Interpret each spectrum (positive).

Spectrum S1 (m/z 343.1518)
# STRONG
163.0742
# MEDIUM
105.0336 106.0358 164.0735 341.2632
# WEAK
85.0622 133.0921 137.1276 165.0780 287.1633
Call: Tentatively Di(propylene glycol) dibenzoate, CC(COCC(C)OC(=O)c1ccccc1)OC(=O)c1ccccc1 (C20H22O5, [M+H]+). A better scan would help confirm this. Estimated probability 0.59. Eluted at 401 s.
Fragment ions: 105.0336: C7H5O+; 163.0742: C10H11O2+ (loss of C10H12O3)
Possible structures for C20H22O5 [M+H]+ (probability): Di(propylene glycol) dibenzoate, CC(COCC(C)OC(=O)c1ccccc1)OC(=O)c1ccccc1 (59%); 2-(2-benzoyloxypropoxy)propyl benzoate, CC(COC(=O)c1ccccc1)OCC(C)OC(=O)c1ccccc1 (6%); 3-(3-benzoyloxypropoxy)propyl benzoate, O=C(OCCCOCCCOC(=O)c1ccccc1)c1ccccc1 (6%); other (29%)

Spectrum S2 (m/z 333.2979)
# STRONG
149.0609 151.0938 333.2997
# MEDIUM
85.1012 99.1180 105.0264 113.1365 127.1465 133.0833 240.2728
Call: C19H41O4+; most likely C19H40O4 as [M+H]+. No structure assigned. Eluted at 401 s.

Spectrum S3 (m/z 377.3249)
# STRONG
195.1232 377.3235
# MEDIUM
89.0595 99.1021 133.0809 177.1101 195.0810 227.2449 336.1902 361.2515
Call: C21H45O5+; most likely C21H44O5 as [M+H]+. No structure assigned. Eluted at 401 s.

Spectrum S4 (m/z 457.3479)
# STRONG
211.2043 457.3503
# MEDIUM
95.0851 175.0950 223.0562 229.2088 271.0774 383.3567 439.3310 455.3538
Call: Formula: undetermined. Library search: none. Eluted at 418 s.

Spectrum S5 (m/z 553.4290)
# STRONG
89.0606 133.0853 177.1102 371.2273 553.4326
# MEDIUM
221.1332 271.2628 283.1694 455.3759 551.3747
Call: Best ion formula, uncertain: C29H61O9+. Eluted at 411 s.

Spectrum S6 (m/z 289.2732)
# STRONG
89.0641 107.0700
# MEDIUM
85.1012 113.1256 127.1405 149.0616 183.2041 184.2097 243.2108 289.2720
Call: Ion formula C17H37O3+; adduct and structure open. A better scan would help confirm this. Eluted at 411 s.

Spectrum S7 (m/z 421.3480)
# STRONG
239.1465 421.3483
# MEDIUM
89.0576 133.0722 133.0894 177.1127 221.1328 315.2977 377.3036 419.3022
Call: C23H49O6+; most likely C23H48O6 as [M+H]+. No structure assigned. A better scan would help confirm this. Estimated probability 0.73. Eluted at 401 s.
Fragment ions: 239.1465: C10H23O6+ (loss of C13H26); 421.3483: C23H49O6+ (precursor)
Possible structures for C23H48O6 [M+H]+ (probability): 2-[2-[2-[2-(2-tridecoxyethoxy)ethoxy]ethoxy]ethoxy]ethanol, CCCCCCCCCCCCCOCCOCCOCCOCCOCCO (31%); CCCCCCCOCCOCCOCCOCCOCCOCCCCCC (5%); CCCCCCCCOCCOCCOCCOCCOCCOCCCCC (4%); CCC(CCCCCCOCCOCCOCCOCCOCCO)CC(C)C (3%); other (57%)

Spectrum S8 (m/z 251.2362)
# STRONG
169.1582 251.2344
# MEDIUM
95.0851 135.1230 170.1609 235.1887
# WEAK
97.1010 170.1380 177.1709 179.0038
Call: Best ion formula, uncertain: C17H31O+. Estimated probability 0.60. Eluted at 384 s.
Fragment ions: 95.0851: C7H11+ (loss of C10H20O); 97.1010: C7H13+ (loss of C10H18O); 169.1582: C11H21O+ (loss of C6H10); 251.2344: C17H31O+ (precursor)
Possible structures for C17H30O [M+H]+ (probability): 12-(2-Cyclopenten-1-yl)-2-dodecanone, CC(=O)CCCCCCCCCCC1C=CCC1 (6%); 6-cyclohexyl-6-ethyl-2-methyloct-1-en-3-one, C=C(C)C(=O)CCC(CC)(CC)C1CCCCC1 (4%); 2,4-dicyclohexylpentan-3-one, CC(C(=O)C(C)C1CCCCC1)C1CCCCC1 (3%); other (87%)

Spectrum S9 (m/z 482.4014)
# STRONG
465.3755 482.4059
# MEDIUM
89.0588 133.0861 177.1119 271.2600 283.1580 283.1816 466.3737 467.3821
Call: Ion formula C25H56NO7+; adduct and structure open. Likely class: Organooxygen compounds. A better scan would help confirm this. Estimated probability 0.92. Eluted at 406 s.
Fragment ions: 465.3755: C25H53O7+ (loss of NH3); 466.3737: C24H52NO7+ (loss of CH4); 482.4059: C25H56NO7+ (precursor)

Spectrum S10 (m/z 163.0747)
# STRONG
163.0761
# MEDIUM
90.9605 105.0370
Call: Ion formula C10H11O2+; adduct and structure open. A better scan would help confirm this. Eluted at 415 s.

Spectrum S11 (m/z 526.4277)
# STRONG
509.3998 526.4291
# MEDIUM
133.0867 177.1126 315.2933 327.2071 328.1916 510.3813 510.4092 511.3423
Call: C27H60NO8+; most likely C27H56O8 as [M+NH4]+. No structure assigned. A better scan would help confirm this. Estimated probability 0.78. Eluted at 401 s.
Fragment ions: 509.3998: C27H57O8+ (loss of NH3); 526.4291: C27H60NO8+ (precursor)
Possible structures for C27H56O8 [M+NH4]+ (probability): CCCCCCCCCCCCCOCCOCCOCCOCCOCCOCCOCCO (16%); CC(C)CCCCCCCCCCOCCOCCOCCOCCOCCOCCOCCO (12%); other (72%)

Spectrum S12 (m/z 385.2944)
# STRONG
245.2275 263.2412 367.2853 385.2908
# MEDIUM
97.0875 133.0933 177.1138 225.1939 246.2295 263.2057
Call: Best ion formula, uncertain: C22H41O5+. A better scan would help confirm this. Much of the strong signal is not assigned to this ion. Eluted at 393 s.

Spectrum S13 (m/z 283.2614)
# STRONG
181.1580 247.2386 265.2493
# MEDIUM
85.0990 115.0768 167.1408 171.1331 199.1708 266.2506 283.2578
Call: Ion formula C18H35O2+; adduct and structure open. Eluted at 389 s.

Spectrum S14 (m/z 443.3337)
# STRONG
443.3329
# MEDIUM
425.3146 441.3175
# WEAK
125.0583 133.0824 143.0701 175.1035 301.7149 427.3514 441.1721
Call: Best ion formula, uncertain: C23H48NaO6+. Another ion of the same compound would help confirm this. Eluted at 391 s.

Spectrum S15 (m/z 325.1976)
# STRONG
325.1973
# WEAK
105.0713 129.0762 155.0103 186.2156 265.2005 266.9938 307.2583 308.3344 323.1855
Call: Ion formula C16H30NaO5+; adduct and structure open. Another ion of the same compound would help confirm this. Eluted at 412 s.

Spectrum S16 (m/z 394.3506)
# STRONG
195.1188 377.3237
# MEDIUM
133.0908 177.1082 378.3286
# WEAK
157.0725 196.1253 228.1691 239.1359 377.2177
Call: Best ion formula, uncertain: C21H48NO5+. Likely class: Organooxygen compounds. A better scan would help confirm this. Estimated probability 0.83. Eluted at 415 s.
Fragment ions: 377.3237: C21H45O5+ (loss of NH3)

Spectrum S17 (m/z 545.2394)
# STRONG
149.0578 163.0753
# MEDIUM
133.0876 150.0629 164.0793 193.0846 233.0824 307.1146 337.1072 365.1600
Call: C29H37O10+; most likely C29H36O10 as [M+H]+. No structure assigned. Another ion of the same compound would help confirm this. Estimated probability 0.71. Eluted at 383 s.
Fragment ions: 133.0876: C6H13O3+; 163.0753: C10H11O2+; 193.0846: C11H13O3+; 233.0824: C13H13O4+; 307.1146: C16H19O6+; 337.1072: C20H17O5+; 365.1600: C19H25O7+ (loss of C10H12O3)

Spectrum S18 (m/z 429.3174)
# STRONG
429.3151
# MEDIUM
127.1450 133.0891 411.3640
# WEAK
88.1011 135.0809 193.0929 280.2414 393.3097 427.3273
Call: Best ion formula, uncertain: C22H46NaO6+. Another ion of the same compound would help confirm this. Eluted at 382 s.

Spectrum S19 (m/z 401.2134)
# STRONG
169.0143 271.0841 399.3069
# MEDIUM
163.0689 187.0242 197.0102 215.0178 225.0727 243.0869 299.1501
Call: Best ion formula, uncertain: C20H33O8+. A better scan would help confirm this. Estimated probability 0.81. Eluted at 391 s.
Fragment ions: 169.0143: C7H5O5+; 187.0242: C7H7O6+; 197.0102: C8H5O6+; 215.0178: C8H7O7+ (loss of C12H26O); 243.0869: C11H15O6+ (loss of C9H18O2); 271.0841: C12H15O7+ (loss of C8H18O); 299.1501: C15H23O6+ (loss of C5H10O2)

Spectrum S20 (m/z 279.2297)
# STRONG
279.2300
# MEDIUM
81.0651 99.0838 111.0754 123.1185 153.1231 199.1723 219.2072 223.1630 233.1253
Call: Ion formula C18H31O2+; adduct and structure open. A better scan would help confirm this. Eluted at 387 s.

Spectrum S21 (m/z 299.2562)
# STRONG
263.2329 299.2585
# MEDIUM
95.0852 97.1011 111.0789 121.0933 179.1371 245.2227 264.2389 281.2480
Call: Ion formula C18H35O3+; adduct and structure open. Eluted at 402 s.

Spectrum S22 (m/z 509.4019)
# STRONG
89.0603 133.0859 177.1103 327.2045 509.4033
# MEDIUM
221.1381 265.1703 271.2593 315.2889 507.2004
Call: Best ion formula, uncertain: C27H57O8+. A better scan would help confirm this. Estimated probability 0.80. Eluted at 405 s.
Fragment ions: 315.2889: C19H39O3+ (loss of C8H18O5); 327.2045: C14H31O8+ (loss of C13H26); 509.4033: C27H57O8+ (precursor)
Possible structures for C27H56O8 [M+H]+ (probability): CC(C)CCCCCCCCCCOCCOCCOCCOCCOCCOCCOCCO (5%); CCCCCCCCCCCCCOCCOCCOCCOCCOCCOCCOCCO (4%); CCCCCCCC(CCCCC)OCCOCCOCCOCCOCCOCCOCCO (4%); CCCCCCCOCCOCCOCCOCCOCCOCCOCCOCCCCCC (3%); CCCCCCCCC(CCCC)OCCOCCOCCOCCOCCOCCOCCO (3%); other (81%)

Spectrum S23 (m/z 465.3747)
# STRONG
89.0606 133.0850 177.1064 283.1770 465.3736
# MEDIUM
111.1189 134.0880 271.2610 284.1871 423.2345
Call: C25H53O7+; most likely C25H52O7 as [M+H]+. No structure assigned. A better scan would help confirm this. Estimated probability 0.72. Eluted at 405 s.
Fragment ions: 271.2610: C17H35O2+ (loss of C8H18O5); 283.1770: C12H27O7+ (loss of C13H26); 465.3736: C25H53O7+ (precursor)
Possible structures for C25H52O7 [M+H]+ (probability): CCCCCCCCCCCCCOCCOCCOCCOCCOCCOCCO (26%); CCCCCCCC(CCCCC)OCCOCCOCCOCCOCCOCCO (5%); CCCCCCCCC(CCCC)OCCOCCOCCOCCOCCOCCO (4%); CCCCCCC(CCCCC)COCCOCCOCCOCCOCCOCCO (4%); CC(C)CCCCCCCCCCOCCOCCOCCOCCOCCOCCO (4%); other (57%)

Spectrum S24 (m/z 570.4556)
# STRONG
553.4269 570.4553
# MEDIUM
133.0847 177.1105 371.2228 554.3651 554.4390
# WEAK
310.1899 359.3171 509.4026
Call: C29H64NO9+; most likely C29H60O9 as [M+NH4]+. No structure assigned. Likely class: Organooxygen compounds. A better scan would help confirm this. Estimated probability 0.90. Eluted at 397 s.
Fragment ions: 133.0847: C6H13O3+; 177.1105: C8H17O4+; 509.4026: C27H57O8+ (loss of C2H7NO); 553.4269: C29H61O9+ (loss of NH3); 570.4553: C29H64NO9+ (precursor)
Possible structures for C29H60O9 [M+NH4]+ (probability): CCCCCCCCCCCCCOCCOCCOCCOCCOCCOCCOCCOCCO (27%); CC(C)CCCCCCCCCCOCCOCCOCCOCCOCCOCCOCCOCCO (6%); other (67%)

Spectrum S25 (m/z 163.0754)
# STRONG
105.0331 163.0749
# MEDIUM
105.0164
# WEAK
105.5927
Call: Ion formula C10H11O2+; adduct and structure open. A better scan would help confirm this. Estimated probability 0.95. Eluted at 411 s.
Fragment ions: 105.0331: C7H5O+ (loss of C3H6O); 163.0749: C10H11O2+ (precursor)
Possible structures (probability): Allyl benzoate, C=CCOC(=O)c1ccccc1 as [M+H]+ (28%); 3-hydroxypropyl benzoate, O=C(OCCCO)c1ccccc1 as [M+H-H2O]+ (12%); Benzoylacetone, CC(=O)CC(=O)c1ccccc1 as [M+H]+ (10%); other (50%)

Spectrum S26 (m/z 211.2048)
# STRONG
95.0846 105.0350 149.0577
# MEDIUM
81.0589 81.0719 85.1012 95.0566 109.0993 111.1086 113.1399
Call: Ion formula C14H27O+; adduct and structure open. A better scan would help confirm this. Much of the strong signal is not assigned to this ion. Eluted at 419 s.

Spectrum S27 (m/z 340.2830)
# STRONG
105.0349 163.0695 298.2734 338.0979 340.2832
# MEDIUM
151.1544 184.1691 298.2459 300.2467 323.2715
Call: Best ion formula, uncertain: C20H38NO3+. A better scan would help confirm this. Eluted at 407 s.

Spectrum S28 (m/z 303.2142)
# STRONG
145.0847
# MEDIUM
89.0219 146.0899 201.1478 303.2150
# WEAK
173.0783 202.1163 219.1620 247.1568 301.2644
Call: [M+H]+ of C16H30O5, probably dibutyl 2-butoxybutanedioate, CCCCOC(=O)CC(OCCCC)C(=O)OCCCC. Estimated probability 0.72. Eluted at 405 s.
Fragment ions: 89.0219: C3H5O3+; 145.0847: C7H13O3+ (loss of C9H18O2); 201.1478: C11H21O3+ (loss of C5H10O2); 303.2150: C16H31O5+ (precursor)
Possible structures for C16H30O5 [M+H]+ (probability): dibutyl 2-butoxybutanedioate, CCCCOC(=O)CC(OCCCC)C(=O)OCCCC (72%); bis(2-methylpropyl) 2-(2-methylpropoxy)butanedioate, CC(C)COC(=O)CC(OCC(C)C)C(=O)OCC(C)C (3%); other (25%)

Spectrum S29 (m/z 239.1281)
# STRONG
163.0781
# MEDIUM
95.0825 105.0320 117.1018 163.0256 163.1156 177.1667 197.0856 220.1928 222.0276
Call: Ion formula C13H19O4+; adduct and structure open. A better scan would help confirm this. Much of the strong signal is not assigned to this ion. Eluted at 380 s.

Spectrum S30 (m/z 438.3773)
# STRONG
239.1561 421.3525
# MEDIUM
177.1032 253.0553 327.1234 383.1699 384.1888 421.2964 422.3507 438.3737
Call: Best ion formula, uncertain: C23H52NO6+. A better scan would help confirm this. Eluted at 410 s.

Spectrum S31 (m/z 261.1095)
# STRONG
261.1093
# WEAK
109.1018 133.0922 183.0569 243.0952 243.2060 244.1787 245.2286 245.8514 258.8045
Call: Ion formula C13H18NaO4+; adduct and structure open. Another ion of the same compound would help confirm this. Eluted at 413 s.

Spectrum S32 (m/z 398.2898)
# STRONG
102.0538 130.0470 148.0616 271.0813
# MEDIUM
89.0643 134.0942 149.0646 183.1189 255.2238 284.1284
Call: Fragments with one fitting formula: 102.0538 C4H8NO2+. Formula: undetermined. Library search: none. Eluted at 380 s.

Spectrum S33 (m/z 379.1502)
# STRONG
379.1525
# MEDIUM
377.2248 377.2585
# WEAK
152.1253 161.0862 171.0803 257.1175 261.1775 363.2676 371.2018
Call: Ion formula C21H24NaO5+; adduct and structure open. Another ion of the same compound would help confirm this. Eluted at 385 s.

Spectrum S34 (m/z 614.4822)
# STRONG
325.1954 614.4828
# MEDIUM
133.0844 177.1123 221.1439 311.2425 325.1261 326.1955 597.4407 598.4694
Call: Best ion formula, uncertain: C31H68NO10+. A better scan would help confirm this. Eluted at 404 s.

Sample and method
Organism or sample type: Homo sapiens
Instrument: maXis
Sample metadata: extract: 80% methanol; method: reverse phase C18, positive ESI, maXis II; clinical group: deceased; material: skin swab; treatment: decomposition of donor body outdoors
Title: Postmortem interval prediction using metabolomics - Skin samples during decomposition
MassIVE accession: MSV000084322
